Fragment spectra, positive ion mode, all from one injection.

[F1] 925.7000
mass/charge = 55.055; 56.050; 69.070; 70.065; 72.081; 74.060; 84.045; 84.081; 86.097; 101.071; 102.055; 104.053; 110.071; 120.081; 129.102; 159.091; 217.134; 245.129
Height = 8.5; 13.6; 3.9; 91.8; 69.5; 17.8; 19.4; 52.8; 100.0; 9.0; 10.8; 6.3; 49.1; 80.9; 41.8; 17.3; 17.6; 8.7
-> Low-mass fragments fit 159.091 C10H11N2+, 129.102 C6H13N2O+, 120.081 C8H10N+, 110.071 C5H8N3+, 102.055 C4H8NO2+, 101.071 C4H9N2O+, 86.097 C5H12N+, 84.081 C5H10N+, 84.045 C4H6NO+, 74.060 C3H8NO+, 72.081 C4H10N+, 70.065 C4H8N+, 56.050 C3H6N+, 55.055 C4H7+. Often a marker: 159.091 (tryptophan immonium), 120.081 (phenylalanine immonium), 110.071 (histidine immonium); isomers are possible. It comes off at 275 s.

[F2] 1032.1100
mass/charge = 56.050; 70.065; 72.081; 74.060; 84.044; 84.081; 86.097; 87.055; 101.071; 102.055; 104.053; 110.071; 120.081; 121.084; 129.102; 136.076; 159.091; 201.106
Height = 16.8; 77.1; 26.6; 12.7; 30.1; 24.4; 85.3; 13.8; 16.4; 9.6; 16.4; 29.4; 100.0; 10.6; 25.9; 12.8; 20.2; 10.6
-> Low-mass fragments fit 159.091 C10H11N2+, 136.076 C8H10NO+, 129.102 C6H13N2O+, 120.081 C8H10N+, 110.071 C5H8N3+, 102.055 C4H8NO2+, 101.071 C4H9N2O+, 87.055 C3H7N2O+, 86.097 C5H12N+, 84.081 C5H10N+, 84.044 C4H6NO+, 74.060 C3H8NO+, 72.081 C4H10N+, 70.065 C4H8N+, 56.050 C3H6N+. Often a marker: 159.091 (tryptophan immonium), 120.081 (phenylalanine immonium), 110.071 (histidine immonium); isomers are possible. It comes off at 275 s.

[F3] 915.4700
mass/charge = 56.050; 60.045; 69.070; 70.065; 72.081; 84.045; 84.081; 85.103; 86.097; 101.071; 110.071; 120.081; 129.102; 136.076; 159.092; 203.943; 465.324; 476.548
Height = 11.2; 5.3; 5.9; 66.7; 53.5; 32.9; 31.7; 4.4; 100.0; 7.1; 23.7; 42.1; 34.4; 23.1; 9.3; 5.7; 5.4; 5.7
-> Low-mass fragments fit 159.092 C10H11N2+, 136.076 C8H10NO+, 129.102 C6H13N2O+, 120.081 C8H10N+, 110.071 C5H8N3+, 101.071 C4H9N2O+, 86.097 C5H12N+, 84.081 C5H10N+, 84.045 C4H6NO+, 72.081 C4H10N+, 70.065 C4H8N+, 69.070 C5H9+, 60.045 C2H6NO+, 56.050 C3H6N+. Often a marker: 136.076 (tyrosine immonium), 120.081 (phenylalanine immonium), 110.071 (histidine immonium); isomers are possible. It comes off at 294 s.

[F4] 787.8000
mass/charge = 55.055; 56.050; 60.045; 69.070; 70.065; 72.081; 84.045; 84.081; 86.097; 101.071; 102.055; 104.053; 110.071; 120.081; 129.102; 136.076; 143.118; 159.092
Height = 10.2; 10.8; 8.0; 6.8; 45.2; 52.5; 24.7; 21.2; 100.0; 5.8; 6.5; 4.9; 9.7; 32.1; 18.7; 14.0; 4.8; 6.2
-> Low-mass fragments fit 159.092 C10H11N2+, 136.076 C8H10NO+, 129.102 C6H13N2O+, 120.081 C8H10N+, 110.071 C5H8N3+, 102.055 C4H8NO2+, 101.071 C4H9N2O+, 86.097 C5H12N+, 84.081 C5H10N+, 84.045 C4H6NO+, 72.081 C4H10N+, 70.065 C4H8N+, 69.070 C5H9+, 60.045 C2H6NO+, 56.050 C3H6N+, 55.055 C4H7+. Often a marker: 120.081 (phenylalanine immonium), 86.097 (leucine or isoleucine immonium), 84.081 (lysine or pipecolate immonium); isomers are possible. It comes off at 295 s.

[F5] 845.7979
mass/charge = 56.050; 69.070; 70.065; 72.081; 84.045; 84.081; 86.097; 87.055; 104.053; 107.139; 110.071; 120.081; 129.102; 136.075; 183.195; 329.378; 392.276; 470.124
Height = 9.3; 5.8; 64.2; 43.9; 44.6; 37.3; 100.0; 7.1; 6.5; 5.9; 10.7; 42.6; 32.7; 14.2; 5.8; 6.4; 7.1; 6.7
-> Low-mass fragments fit 129.102 C6H13N2O+, 120.081 C8H10N+, 110.071 C5H8N3+, 87.055 C3H7N2O+, 86.097 C5H12N+, 84.081 C5H10N+, 84.045 C4H6NO+, 72.081 C4H10N+, 70.065 C4H8N+, 69.070 C5H9+, 56.050 C3H6N+. Often a marker: 120.081 (phenylalanine immonium), 86.097 (leucine or isoleucine immonium), 84.081 (lysine or pipecolate immonium); isomers are possible. It comes off at 319 s.

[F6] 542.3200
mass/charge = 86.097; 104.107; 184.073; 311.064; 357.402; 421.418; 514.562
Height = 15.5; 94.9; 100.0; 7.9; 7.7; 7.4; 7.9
annotation = C5H12N+; C5H14NO+; -; -; -; -; -
-> Ion formula probably C26H50NNaO7P+. This ion alone may not settle the call. It comes off at 345 s.

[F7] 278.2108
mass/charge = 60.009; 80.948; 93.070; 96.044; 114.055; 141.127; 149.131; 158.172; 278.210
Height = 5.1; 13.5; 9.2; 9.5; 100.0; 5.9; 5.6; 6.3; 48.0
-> Low-mass fragments fit 141.127 C9H17O+, 114.055 C5H8NO2+, 96.044 C5H6NO+, 93.070 C7H9+. Ranked ion formulas (unconfirmed): C17H28NO2+ (63% of fragment height). It comes off at 352 s.

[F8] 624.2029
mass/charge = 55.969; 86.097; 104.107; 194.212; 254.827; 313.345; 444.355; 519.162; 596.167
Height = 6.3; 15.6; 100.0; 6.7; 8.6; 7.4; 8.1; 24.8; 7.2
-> Low-mass fragments fit 104.107 C5H14NO+, 86.097 C5H12N+. Often a marker: 104.107 (choline), 86.097 (leucine or isoleucine immonium); isomers are possible. Ranked ion formulas (unconfirmed): C27H34N3O14+ (54% of fragment height). It comes off at 361 s.

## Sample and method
Organism or sample type: Mus musculus
Acquired on: Q Exactive
Study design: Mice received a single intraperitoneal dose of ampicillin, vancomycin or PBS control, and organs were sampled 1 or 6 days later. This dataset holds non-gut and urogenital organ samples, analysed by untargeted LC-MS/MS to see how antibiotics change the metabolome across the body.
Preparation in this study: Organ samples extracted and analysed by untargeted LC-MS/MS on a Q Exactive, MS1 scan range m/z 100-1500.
Sex: female
Study: ABX 3D Mouse Plates 22-28
Keywords: 3DMouse
Accession: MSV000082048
